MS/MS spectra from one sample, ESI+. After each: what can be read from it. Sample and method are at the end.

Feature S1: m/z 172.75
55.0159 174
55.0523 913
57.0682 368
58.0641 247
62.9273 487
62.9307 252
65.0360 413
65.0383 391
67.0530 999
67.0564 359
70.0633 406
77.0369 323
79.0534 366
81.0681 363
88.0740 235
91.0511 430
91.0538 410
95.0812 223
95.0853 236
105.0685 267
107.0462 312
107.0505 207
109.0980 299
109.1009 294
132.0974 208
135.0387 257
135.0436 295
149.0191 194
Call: Formula: undetermined. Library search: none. RT = 18.1 min

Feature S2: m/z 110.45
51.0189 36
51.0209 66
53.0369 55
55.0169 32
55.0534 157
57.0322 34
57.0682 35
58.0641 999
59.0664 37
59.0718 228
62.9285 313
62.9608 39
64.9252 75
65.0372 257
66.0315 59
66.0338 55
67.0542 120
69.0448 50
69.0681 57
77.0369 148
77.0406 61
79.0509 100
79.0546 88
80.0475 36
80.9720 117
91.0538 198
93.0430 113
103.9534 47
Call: Formula: undetermined. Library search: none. RT = 18.1 min

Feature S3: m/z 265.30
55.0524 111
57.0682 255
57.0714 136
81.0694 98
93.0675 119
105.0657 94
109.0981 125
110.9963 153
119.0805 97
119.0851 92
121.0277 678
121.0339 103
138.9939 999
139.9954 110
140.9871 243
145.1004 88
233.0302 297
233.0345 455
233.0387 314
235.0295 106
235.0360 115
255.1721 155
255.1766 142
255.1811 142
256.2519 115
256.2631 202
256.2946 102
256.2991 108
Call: Formula: undetermined. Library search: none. RT = 18.1 min

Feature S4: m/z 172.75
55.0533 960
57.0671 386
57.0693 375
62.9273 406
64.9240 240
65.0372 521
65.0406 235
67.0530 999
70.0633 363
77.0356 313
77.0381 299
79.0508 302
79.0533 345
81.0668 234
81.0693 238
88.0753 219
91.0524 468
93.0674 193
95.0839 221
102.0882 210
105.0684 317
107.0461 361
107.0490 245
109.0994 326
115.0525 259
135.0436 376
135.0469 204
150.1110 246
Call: Formula: undetermined. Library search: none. RT = 18.1 min

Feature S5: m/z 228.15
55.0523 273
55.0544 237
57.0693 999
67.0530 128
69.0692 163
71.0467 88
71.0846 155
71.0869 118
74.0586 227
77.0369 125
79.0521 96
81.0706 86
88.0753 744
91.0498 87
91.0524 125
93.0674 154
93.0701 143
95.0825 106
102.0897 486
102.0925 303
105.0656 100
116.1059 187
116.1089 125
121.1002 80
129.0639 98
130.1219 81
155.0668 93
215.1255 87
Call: By mass alone: 93.0701 C7H9+, 55.0544 C4H7+. Formula: undetermined. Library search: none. RT = 18.1 min

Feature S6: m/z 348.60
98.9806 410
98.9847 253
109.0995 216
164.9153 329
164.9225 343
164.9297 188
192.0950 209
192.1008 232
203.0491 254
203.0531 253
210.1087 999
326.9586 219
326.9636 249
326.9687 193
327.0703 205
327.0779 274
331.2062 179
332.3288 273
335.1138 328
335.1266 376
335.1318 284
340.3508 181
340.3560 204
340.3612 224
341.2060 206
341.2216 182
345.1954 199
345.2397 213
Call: Formula: undetermined. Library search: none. RT = 18.1 min

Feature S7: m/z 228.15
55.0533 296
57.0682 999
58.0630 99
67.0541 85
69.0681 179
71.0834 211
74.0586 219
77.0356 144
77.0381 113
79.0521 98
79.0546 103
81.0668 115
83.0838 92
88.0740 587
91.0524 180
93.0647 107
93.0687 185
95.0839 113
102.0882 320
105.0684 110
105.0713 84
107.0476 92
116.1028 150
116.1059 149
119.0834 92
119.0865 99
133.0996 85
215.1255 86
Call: By mass alone: 79.0546 C6H7+, 67.0541 C5H7+. Formula: undetermined. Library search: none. RT = 18.1 min

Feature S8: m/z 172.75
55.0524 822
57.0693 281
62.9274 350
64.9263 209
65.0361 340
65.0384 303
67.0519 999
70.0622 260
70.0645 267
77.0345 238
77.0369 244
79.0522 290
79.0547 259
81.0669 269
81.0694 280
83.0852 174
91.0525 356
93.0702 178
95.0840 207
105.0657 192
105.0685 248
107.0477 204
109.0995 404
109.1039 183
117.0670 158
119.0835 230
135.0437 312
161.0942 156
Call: Formula: undetermined. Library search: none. RT = 18.1 min

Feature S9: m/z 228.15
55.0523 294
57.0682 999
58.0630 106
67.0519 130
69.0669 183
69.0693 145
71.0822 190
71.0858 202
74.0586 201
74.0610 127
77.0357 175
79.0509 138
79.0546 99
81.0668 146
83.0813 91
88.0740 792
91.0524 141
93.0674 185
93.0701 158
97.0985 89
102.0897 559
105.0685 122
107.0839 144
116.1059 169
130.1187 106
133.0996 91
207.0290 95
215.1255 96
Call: By mass alone: 93.0701 C7H9+, 79.0546 C6H7+, 71.0858 C5H11+. Formula: undetermined. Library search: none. RT = 18.1 min

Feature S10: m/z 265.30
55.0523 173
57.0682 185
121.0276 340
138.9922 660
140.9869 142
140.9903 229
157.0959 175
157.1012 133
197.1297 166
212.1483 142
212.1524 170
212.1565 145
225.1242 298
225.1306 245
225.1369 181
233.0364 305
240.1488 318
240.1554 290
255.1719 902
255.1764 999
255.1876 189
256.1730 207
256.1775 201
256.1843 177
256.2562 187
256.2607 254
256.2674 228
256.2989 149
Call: Formula: undetermined. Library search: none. RT = 18.1 min

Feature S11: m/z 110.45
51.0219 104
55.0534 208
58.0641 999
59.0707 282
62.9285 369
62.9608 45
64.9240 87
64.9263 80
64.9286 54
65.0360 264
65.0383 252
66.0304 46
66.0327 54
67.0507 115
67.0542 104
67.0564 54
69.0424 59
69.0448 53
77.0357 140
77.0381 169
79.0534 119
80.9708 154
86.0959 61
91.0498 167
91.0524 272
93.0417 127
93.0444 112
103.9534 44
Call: Formula: undetermined. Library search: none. RT = 18.1 min

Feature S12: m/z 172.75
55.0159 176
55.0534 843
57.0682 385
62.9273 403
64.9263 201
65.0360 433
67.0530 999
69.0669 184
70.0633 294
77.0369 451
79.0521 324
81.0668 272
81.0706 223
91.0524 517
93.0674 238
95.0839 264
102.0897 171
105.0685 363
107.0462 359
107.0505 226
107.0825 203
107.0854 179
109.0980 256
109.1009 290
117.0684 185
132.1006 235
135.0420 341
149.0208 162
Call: Formula: undetermined. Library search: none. RT = 18.1 min

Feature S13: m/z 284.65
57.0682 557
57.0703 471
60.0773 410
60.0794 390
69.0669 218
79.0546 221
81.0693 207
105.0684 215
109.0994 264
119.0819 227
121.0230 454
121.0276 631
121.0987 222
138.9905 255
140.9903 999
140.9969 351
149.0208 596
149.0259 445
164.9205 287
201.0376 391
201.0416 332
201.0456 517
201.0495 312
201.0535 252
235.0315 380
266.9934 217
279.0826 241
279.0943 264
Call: By mass alone: 79.0546 C6H7+, 57.0703 C4H9+. Formula: undetermined. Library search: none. RT = 18.1 min

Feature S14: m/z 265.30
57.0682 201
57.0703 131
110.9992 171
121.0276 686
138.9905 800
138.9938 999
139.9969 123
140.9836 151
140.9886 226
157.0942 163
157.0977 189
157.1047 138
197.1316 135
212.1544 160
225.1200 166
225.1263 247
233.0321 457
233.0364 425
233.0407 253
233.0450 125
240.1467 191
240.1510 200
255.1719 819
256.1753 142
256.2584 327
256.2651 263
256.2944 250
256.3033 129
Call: By mass alone: 57.0703 C4H9+. Formula: undetermined. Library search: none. RT = 18.1 min

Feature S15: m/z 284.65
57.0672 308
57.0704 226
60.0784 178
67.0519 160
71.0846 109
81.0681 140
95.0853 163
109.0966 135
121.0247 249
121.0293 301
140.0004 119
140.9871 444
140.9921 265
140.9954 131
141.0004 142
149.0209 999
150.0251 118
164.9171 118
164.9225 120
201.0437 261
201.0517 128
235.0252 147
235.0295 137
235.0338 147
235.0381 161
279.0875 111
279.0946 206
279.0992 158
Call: By mass alone: 57.0704 C4H9+. Formula: undetermined. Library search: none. RT = 18.1 min

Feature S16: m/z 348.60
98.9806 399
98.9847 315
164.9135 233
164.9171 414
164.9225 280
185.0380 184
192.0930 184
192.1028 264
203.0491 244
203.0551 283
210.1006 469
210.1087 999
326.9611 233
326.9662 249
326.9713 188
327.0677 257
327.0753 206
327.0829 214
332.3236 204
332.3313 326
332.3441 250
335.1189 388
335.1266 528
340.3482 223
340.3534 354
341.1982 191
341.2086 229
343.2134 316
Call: Formula: undetermined. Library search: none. RT = 18.1 min

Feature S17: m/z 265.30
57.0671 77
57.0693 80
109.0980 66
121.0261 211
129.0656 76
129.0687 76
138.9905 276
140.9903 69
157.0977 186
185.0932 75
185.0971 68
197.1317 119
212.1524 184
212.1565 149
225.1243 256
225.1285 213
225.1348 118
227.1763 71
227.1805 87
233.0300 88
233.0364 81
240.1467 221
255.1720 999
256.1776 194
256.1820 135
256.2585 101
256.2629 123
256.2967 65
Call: Formula: undetermined. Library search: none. RT = 18.1 min

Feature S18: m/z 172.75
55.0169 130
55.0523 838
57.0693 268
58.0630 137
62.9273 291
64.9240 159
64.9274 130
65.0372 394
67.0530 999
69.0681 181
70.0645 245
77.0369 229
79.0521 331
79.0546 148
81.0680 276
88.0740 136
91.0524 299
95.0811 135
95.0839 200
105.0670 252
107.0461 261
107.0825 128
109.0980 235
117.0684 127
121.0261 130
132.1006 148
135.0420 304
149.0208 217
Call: Formula: undetermined. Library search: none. RT = 18.1 min

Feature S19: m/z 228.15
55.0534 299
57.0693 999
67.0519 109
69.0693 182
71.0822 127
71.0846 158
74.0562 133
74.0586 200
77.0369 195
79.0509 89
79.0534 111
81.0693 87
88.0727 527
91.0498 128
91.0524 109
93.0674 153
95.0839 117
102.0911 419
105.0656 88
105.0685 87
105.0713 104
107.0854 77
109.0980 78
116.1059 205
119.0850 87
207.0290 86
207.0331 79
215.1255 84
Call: By mass alone: 107.0854 C8H11+. Formula: undetermined. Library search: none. RT = 18.1 min

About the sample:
Study organism: Water
Preparation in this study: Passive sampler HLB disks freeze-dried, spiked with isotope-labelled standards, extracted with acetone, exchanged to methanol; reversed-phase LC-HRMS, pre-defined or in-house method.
Material: river water passive sampler extract
Method: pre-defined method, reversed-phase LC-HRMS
